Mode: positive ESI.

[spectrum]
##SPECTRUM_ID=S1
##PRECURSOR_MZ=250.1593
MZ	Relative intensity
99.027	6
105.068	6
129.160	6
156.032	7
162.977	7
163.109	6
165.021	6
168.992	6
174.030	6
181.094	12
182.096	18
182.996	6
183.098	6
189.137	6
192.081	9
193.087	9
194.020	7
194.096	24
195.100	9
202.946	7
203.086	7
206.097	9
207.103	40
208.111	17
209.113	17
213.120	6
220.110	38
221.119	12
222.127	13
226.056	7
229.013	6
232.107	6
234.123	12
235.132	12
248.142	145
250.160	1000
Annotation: C18H20N+; most likely C18H19N as [M+H]+. No structure assigned. Eluted at 189 s.

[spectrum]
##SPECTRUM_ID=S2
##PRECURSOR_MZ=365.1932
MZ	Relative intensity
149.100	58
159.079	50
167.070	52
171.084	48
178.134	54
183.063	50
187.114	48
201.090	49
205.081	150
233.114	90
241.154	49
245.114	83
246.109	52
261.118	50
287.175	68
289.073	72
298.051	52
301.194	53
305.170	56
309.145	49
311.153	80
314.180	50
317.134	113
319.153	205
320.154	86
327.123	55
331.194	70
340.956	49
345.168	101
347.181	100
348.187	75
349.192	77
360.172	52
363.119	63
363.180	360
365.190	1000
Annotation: Tentative composition C18H30NaO6+. This scan alone may not settle the call. Eluted at 192 s.

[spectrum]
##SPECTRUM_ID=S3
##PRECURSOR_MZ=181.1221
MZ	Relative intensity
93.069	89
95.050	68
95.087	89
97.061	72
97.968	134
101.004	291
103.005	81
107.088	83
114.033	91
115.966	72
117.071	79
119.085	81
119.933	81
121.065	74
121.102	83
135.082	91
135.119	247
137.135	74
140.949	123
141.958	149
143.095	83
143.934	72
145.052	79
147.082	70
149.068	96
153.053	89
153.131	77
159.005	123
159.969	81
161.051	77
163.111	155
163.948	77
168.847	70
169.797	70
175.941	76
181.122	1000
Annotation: Ion formula C11H17O2+; adduct and structure open. Eluted at 207 s.

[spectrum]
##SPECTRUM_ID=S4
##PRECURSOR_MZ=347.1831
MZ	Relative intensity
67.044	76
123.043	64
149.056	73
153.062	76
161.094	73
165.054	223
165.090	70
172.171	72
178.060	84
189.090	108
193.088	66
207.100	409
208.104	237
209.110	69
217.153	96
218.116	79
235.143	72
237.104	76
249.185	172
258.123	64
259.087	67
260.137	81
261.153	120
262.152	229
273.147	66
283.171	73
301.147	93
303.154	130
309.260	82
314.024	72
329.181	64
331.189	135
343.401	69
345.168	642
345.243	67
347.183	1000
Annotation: Tentative composition C20H27O5+. This scan alone may not settle the call. Eluted at 215 s.

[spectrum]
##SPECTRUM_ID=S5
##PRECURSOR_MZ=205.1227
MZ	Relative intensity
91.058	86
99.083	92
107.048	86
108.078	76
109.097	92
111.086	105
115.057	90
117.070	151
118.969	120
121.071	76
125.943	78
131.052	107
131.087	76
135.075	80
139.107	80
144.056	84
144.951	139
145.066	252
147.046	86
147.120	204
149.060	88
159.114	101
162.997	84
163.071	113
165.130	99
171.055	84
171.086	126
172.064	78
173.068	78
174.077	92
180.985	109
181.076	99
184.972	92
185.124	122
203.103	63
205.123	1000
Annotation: Tentative composition C13H17O2+. Eluted at 223 s.

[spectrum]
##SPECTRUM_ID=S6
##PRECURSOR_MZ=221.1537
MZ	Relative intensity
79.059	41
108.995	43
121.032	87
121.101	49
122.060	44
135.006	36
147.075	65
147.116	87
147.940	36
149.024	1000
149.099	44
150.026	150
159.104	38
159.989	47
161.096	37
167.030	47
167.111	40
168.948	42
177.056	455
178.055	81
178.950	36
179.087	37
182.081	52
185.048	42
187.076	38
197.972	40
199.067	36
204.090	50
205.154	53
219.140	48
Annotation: Tentative composition C14H21O2+. This scan alone may not settle the call. Some main peaks are unassigned, so the spectrum may be mixed. Eluted at 235 s.

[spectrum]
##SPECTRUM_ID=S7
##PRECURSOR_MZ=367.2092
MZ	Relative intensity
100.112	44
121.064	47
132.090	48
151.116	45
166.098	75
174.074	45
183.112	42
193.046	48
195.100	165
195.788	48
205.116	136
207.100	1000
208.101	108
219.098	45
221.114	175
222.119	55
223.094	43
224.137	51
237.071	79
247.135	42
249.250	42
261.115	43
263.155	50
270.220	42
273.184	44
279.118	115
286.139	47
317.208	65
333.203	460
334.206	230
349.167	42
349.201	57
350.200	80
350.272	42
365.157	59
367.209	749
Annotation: A weak lead: FA 18:2;O4, C18H32O6, [M+Na]+. Eluted at 259 s.
Peak formulas, by exact mass: m/z 193.046 C8H10NaO4+ (C10H22O2 lost); m/z 207.100 C10H16NaO3+ (C8H16O3 lost); m/z 219.098 C11H16NaO3+ (C7H16O3 lost); m/z 221.114 C11H18NaO3+ (C7H14O3 lost); m/z 223.094 C10H16NaO4+ (C8H16O2 lost); m/z 237.071 C10H14NaO5+ (C8H18O lost); m/z 247.135 C15H19O3+ (C3H13NaO3 lost); m/z 279.118 C13H20NaO5+ (C5H12O lost); m/z 349.201 C18H30NaO5+ (H2O lost); m/z 367.209 precursor

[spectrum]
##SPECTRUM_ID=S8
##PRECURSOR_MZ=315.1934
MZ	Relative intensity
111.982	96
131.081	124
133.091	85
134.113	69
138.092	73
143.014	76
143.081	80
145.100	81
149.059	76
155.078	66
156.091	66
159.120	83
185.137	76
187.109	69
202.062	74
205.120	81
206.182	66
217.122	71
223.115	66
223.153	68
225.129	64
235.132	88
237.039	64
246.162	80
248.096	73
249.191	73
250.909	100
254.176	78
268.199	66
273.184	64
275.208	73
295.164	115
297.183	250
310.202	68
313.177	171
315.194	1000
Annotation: Tentative composition C18H28NaO3+. Another ion of the same compound would help confirm this. Eluted at 302 s.

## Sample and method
Sample origin: Cyanobacteria
Mass spectrometer: maXis
Preparation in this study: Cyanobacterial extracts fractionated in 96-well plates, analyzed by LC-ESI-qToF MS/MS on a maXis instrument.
Sample: method: LC-ESI-qToF MS/MS, maXis
Title: Cyanobacteria
MassIVE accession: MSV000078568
